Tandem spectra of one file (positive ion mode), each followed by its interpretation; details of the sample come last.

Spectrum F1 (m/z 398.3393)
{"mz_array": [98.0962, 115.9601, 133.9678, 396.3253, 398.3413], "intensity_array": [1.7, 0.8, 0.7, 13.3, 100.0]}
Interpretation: Ion formula C27H44NO+; adduct and structure open. RT 4.5 min.

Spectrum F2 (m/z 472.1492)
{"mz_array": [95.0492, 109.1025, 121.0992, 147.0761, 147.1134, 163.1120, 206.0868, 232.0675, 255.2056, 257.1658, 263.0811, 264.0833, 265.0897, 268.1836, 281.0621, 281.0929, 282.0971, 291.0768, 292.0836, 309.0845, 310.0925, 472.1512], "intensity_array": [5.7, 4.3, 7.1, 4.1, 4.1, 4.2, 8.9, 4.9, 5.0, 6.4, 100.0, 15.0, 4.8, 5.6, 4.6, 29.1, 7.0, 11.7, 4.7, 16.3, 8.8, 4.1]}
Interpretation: Likely formula C26H21N3O6 ([M+H]+, ion C26H22N3O6+). Confidence 0.84. RT 4.5 min.
Chance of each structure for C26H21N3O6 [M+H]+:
  O=C(NC(Cc1ccc(O)cc1)C(=O)O)c1cc2c([nH]c3ccccc32)c(-c2ccc(CO)o2)n1 (in silico): 21%
  something else: 79%
Peaks:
  472.1512 C26H22N3O6+ precursor
  291.0768 C17H11N2O3+ loss of C9H11NO3
  281.0929 C19H11N3+•
  263.0811 C16H11N2O2+
  147.0761 C5H11N2O3+
  95.0492 C6H7O+

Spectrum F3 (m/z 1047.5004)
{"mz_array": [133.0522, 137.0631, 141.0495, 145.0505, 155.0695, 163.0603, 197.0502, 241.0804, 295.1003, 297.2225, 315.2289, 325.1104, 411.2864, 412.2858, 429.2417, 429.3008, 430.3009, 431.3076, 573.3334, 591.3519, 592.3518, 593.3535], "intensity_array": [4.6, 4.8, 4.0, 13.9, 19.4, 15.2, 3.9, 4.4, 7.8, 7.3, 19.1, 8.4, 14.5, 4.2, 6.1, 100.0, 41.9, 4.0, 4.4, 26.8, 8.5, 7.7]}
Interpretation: Likely formula C50H78O23 ([M+H]+, ion C50H79O23+). Class: Steroids and steroid derivatives. Confidence 0.91. RT 4.7 min.
Chance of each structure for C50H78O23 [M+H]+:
  CC1CCC2(OC1)OC1CC3C4CCC5CC(OC6OC(CO)C(OC7OC(CO)C(O)C(OC8OCC(O)C(O)C8O)C7OC7OC(CO)C(O)C(O)C7O)C(O)C6O)CCC5(C)C4=CC(=O)C3(C)C1C2C: 30%
  something else: 70%
Peaks:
  591.3519 C33H51O9+
  429.3008 C27H41O4+
  429.2417 C29H33O3+
  163.0603 C6H11O5+
  155.0695 C8H11O3+

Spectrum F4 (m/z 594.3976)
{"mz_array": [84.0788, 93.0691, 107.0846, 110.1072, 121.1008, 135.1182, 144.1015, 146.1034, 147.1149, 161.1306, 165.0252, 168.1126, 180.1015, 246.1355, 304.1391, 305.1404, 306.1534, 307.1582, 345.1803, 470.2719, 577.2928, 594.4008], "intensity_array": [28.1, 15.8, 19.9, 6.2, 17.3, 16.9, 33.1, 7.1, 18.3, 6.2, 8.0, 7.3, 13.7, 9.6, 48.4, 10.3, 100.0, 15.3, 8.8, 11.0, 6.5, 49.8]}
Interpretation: Tentative composition C33H56NO8+. This spectrum alone may not be enough to confirm it. Confidence 0.60. RT 4.7 min.
Peaks:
  594.4008 C33H56NO8+ precursor
  470.2719 C24H40NO8+ loss of C9H16
  306.1534 C13H24NO7+
  304.1391 C13H22NO7+
  180.1015 C10H14NO2+
  121.1008 C9H13+
  107.0846 C8H11+
  93.0691 C7H9+

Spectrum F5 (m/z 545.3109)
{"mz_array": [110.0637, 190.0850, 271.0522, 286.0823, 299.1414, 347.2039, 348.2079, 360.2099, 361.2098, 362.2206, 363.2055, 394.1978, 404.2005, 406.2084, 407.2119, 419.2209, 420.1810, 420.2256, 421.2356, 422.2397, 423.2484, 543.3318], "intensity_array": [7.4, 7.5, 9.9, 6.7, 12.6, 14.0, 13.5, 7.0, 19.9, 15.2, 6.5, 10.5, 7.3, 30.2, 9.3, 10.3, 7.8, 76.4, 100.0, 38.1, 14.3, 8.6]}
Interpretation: Tentative composition C32H41N4O4+. Confidence 0.82. RT 4.8 min.
Peaks:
  421.2356 C27H33O4+ loss of C5H8N4
  420.2256 C25H30N3O3+ loss of C7H11NO
  419.2209 C27H31O4+ loss of C5H10N4
  404.2005 C29H26NO+ loss of C3H15N3O3
  394.1978 C22H26N4O3+•
  363.2055 C23H27N2O2+ loss of C9H14N2O2
  362.2206 C23H28N3O+ loss of C9H13NO3
  361.2098 C20H29N2O4+ loss of C12H12N2
  348.2079 C24H28O2+•
  299.1414 C22H19O+
  286.0823 C14H12N3O4+
  190.0850 C11H12NO2+

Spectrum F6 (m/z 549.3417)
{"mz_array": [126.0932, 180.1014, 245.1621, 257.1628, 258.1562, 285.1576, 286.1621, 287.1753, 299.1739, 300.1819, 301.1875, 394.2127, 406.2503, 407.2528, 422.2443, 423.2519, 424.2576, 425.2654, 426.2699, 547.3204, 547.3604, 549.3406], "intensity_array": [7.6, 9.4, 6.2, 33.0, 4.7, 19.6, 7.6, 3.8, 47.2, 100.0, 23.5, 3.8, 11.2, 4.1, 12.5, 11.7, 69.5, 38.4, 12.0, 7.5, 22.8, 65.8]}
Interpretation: Tentative composition C32H45N4O4+. Confidence 0.62. RT 4.9 min.
Peaks:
  549.3406 C32H45N4O4+ precursor
  425.2654 C25H35N3O3+•
  424.2576 C25H34N3O3+ loss of C7H11NO
  423.2519 C27H35O4+ loss of C5H10N4
  406.2503 C30H32N+ loss of C2H13N3O4
  300.1819 C18H24N2O2+•
  299.1739 C18H23N2O2+
  180.1014 C10H14NO2+

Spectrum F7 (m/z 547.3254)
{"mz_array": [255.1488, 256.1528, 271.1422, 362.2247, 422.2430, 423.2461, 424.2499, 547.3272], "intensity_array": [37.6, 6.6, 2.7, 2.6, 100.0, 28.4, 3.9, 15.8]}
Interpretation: Likely formula C32H42N4O4 ([M+H]+, ion C32H43N4O4+). Confidence 0.80. RT 5.0 min.
Peaks:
  547.3272 C32H43N4O4+ precursor
  422.2430 C25H32N3O3+ loss of C7H11NO
  255.1488 C16H19N2O+

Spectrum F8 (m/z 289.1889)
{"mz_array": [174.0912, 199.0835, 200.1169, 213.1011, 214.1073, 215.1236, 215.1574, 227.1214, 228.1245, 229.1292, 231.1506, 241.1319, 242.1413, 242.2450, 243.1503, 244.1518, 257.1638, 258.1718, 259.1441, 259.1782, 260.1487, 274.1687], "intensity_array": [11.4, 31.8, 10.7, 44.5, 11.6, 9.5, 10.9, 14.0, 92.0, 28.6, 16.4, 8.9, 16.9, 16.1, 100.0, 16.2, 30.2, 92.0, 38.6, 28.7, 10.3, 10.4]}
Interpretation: Mass differences fit CH2O to 259.1782, CH4O to 257.1638. Formula: undetermined. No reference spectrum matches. RT 5.0 min.

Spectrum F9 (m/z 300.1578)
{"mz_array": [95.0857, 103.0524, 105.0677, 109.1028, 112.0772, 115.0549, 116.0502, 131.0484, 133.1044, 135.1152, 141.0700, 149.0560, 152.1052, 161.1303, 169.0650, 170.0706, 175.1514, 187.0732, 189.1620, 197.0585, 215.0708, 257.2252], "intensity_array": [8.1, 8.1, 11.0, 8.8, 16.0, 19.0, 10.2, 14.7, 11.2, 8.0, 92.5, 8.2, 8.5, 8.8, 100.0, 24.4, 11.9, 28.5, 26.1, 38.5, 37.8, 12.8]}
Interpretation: Tentative composition C18H22NO3+. This spectrum alone may not be enough to confirm it. Confidence 0.76. RT 5.0 min.
Peaks:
  215.0708 C13H11O3+ loss of C5H11N
  197.0585 C13H9O2+ loss of C5H13NO
  169.0650 C12H9O+ loss of C6H13NO2
  141.0700 C11H9+ loss of C7H13NO3
  131.0484 C9H7O+ loss of C9H15NO2
  116.0502 C8H6N+ loss of C10H16O3
  115.0549 C9H7+ loss of C9H15NO3
  95.0857 C7H11+

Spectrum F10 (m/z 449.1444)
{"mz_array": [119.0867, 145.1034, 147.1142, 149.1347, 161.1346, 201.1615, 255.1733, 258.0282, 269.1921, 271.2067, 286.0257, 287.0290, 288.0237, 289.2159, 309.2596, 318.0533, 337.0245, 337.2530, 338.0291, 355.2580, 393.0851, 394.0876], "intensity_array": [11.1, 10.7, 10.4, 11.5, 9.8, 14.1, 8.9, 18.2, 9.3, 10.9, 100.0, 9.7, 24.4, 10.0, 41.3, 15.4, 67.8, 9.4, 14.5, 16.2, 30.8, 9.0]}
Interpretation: Ion formula C22H26ClN2O6+; adduct and structure open. This scan alone may not settle the call. RT 5.0 min.

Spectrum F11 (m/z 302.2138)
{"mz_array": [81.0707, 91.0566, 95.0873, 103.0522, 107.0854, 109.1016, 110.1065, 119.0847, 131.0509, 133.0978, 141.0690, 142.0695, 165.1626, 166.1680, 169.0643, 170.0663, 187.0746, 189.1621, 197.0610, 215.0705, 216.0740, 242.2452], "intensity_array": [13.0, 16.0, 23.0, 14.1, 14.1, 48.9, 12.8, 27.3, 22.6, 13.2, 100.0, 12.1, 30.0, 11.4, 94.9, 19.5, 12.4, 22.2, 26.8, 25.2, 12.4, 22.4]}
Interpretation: Small ions: 109.1016 C8H13+. Formula: undetermined. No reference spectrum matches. RT 5.0 min.

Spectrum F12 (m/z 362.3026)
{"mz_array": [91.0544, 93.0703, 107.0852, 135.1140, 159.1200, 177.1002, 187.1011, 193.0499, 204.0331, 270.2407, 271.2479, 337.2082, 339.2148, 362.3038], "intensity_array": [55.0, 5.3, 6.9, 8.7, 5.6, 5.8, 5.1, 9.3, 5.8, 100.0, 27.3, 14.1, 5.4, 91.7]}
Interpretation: Small ions: 107.0852 C8H11+, 93.0703 C7H9+, 91.0544 C7H7+. Possible markers: 91.0544 (benzyl or tropylium). Formula: undetermined. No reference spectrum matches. RT 5.1 min.

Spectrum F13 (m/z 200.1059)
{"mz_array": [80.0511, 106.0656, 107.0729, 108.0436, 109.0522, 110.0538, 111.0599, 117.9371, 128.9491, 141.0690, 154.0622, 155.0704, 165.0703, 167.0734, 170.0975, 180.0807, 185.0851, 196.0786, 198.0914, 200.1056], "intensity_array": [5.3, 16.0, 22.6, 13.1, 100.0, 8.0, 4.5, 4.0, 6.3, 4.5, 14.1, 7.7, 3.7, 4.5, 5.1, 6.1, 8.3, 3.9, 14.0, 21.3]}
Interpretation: Likely formula C13H13NO ([M+H]+, ion C13H14NO+). Class: Benzene and substituted derivatives. Confidence 0.98. RT 5.1 min.
Chance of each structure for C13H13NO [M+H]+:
  4-(2-methylanilino)phenol, Cc1ccccc1Nc1ccc(O)cc1: 21%
  something else: 79%
Peaks:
  200.1056 C13H14NO+ precursor
  141.0690 C11H9+ loss of C2H5NO
  109.0522 C6H7NO+•
  108.0436 C6H6NO+ loss of C7H8
  107.0729 C7H9N+•
  106.0656 C7H8N+ loss of C6H6O

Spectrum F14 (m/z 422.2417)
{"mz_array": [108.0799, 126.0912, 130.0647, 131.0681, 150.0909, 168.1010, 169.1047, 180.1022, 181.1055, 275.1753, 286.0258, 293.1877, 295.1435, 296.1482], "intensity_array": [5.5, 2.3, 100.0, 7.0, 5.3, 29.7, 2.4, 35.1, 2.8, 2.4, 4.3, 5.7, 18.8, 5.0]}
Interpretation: Likely formula C25H31N3O3 ([M+H]+, ion C25H32N3O3+). Confidence 0.89. RT 5.1 min.
Peaks:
  295.1435 C18H19N2O2+ loss of C7H13NO
  180.1022 C10H14NO2+
  168.1010 C9H14NO2+
  150.0909 C9H12NO+
  130.0647 C9H8N+
  108.0799 C7H10N+

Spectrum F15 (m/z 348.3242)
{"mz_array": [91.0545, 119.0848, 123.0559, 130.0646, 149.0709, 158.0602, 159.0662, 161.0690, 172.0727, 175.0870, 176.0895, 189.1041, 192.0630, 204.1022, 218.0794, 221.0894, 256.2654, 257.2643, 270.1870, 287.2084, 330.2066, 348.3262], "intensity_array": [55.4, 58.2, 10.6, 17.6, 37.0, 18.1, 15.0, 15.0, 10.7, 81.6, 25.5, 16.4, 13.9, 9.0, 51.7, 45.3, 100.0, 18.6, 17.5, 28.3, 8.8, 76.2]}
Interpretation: Tentative composition C23H42NO+. RT 5.2 min.

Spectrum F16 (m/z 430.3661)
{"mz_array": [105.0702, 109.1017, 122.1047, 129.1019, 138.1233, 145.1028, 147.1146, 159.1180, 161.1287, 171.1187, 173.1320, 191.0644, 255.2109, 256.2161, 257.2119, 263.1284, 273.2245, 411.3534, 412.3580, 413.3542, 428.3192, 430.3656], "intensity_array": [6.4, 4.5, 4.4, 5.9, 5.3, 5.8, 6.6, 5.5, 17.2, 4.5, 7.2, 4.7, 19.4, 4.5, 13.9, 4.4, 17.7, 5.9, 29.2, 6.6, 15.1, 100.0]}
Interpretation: Ion formula C28H48NO2+; adduct and structure open. RT 5.2 min.

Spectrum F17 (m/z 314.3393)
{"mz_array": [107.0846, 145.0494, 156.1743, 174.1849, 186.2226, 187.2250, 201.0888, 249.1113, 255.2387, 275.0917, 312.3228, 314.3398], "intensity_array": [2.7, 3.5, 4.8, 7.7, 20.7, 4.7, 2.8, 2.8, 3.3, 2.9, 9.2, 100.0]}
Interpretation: Ion formula C20H44NO+; adduct and structure open. This scan alone may not settle the call. RT 5.2 min.

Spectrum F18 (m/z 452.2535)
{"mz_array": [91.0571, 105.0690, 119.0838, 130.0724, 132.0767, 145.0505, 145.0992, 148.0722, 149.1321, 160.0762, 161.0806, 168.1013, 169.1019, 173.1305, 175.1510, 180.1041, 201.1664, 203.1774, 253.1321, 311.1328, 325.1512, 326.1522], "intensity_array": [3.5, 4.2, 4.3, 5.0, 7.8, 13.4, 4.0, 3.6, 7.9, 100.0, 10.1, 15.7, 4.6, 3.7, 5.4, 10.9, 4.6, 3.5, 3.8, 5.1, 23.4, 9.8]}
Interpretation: Tentative composition C26H34N3O4+. This scan alone may not settle the call. Confidence 0.80. RT 5.3 min.
Peaks:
  168.1013 C9H14NO2+
  160.0762 C10H10NO+
  149.1321 C11H17+
  132.0767 C4H10N3O2+
  105.0690 C8H9+

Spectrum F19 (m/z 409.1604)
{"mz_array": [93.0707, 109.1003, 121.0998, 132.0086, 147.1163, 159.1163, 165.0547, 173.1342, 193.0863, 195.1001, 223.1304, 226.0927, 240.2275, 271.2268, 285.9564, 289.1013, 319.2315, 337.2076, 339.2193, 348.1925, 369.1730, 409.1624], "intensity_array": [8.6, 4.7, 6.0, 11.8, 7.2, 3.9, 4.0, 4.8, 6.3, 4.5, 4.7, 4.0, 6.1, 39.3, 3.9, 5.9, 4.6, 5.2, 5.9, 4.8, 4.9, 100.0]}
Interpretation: Ion formula C22H26NaO6+; adduct and structure open. Another ion of the same compound would help confirm this. RT 5.3 min.

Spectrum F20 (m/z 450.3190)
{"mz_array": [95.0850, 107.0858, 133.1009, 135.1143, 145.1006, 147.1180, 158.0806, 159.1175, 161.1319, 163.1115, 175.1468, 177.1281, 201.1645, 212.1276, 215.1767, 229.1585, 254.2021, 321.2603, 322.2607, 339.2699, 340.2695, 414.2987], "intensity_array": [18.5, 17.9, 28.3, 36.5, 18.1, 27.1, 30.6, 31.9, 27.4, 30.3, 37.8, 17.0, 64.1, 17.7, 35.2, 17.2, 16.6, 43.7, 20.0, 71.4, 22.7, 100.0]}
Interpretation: Tentative composition C26H44NO5+. Another ion of the same compound would help confirm this. RT 5.4 min.

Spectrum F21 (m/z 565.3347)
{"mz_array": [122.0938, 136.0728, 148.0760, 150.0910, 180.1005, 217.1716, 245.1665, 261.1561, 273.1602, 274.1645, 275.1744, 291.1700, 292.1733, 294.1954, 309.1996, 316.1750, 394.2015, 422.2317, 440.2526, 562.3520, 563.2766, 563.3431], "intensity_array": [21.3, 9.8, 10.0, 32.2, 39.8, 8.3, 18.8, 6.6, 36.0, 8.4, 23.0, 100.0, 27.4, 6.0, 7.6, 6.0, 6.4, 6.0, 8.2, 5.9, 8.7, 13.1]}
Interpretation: Tentative composition C32H45N4O5+. This scan alone may not settle the call. Confidence 0.72. RT 5.4 min.
Peaks:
  440.2526 C25H34N3O4+ loss of C7H11NO
  422.2317 C26H32NO4+ loss of C6H13N3O
  394.2015 C24H28NO4+ loss of C8H17N3O
  294.1954 C19H24N3+
  291.1700 C16H23N2O3+
  275.1744 C16H23N2O2+
  273.1602 C16H21N2O2+
  180.1005 C8H12N4O+•
  150.0910 C9H12NO+
  148.0760 C9H10NO+

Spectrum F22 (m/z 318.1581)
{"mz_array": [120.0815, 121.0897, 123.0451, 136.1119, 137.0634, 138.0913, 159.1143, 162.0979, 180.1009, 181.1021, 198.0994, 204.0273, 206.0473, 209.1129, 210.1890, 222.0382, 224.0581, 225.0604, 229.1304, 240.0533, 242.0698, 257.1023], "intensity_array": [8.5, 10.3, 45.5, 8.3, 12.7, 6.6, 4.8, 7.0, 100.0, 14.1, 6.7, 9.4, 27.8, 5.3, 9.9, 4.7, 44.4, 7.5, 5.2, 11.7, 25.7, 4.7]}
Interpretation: Small ions: 138.0913 C8H12NO+, 136.1119 C9H14N+. Formula: undetermined. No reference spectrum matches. RT 5.5 min.

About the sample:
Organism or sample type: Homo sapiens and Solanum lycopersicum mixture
Acquired on: maXis
Extract: 70/30 methanol/water, SPE Oasis HLB
Material: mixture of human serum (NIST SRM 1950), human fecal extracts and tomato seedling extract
Serum percent: 0
Project: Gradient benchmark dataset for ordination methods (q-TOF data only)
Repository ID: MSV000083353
